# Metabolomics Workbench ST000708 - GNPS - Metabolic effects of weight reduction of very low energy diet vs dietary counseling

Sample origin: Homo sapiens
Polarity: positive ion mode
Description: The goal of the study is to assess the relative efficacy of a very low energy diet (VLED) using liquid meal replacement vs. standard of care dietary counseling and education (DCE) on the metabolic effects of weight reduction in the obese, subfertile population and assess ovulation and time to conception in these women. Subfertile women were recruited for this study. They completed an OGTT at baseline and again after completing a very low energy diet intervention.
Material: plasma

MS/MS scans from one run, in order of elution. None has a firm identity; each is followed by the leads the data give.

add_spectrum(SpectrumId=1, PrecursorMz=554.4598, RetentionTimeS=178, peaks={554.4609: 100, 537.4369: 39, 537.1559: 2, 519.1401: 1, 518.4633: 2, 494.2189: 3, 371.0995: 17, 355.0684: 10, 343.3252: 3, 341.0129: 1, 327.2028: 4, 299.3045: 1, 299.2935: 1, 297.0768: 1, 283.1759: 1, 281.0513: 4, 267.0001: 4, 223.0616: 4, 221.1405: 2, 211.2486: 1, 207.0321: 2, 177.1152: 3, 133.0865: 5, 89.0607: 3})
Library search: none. No formula scored well. Fragments with one fitting formula: 133.0865 C6H13O3+, 89.0607 C4H9O2+.

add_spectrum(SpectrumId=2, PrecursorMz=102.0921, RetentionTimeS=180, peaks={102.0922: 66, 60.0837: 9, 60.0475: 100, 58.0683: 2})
Best ion formula, uncertain: C5H12NO+. Much of the strong signal is not assigned to this ion.

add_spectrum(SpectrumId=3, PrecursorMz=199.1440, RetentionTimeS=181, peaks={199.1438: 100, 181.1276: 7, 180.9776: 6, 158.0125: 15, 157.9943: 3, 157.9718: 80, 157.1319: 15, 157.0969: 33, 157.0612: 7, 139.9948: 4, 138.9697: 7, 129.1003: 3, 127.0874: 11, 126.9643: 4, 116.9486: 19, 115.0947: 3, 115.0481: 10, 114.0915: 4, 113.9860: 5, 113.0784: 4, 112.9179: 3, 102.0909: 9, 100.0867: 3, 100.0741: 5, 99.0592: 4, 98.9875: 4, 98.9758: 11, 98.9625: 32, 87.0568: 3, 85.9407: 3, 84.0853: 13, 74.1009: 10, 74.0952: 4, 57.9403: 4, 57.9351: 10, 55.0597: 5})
Best ion formula, uncertain: C10H19N2O2+. The call may need more than this one scan.
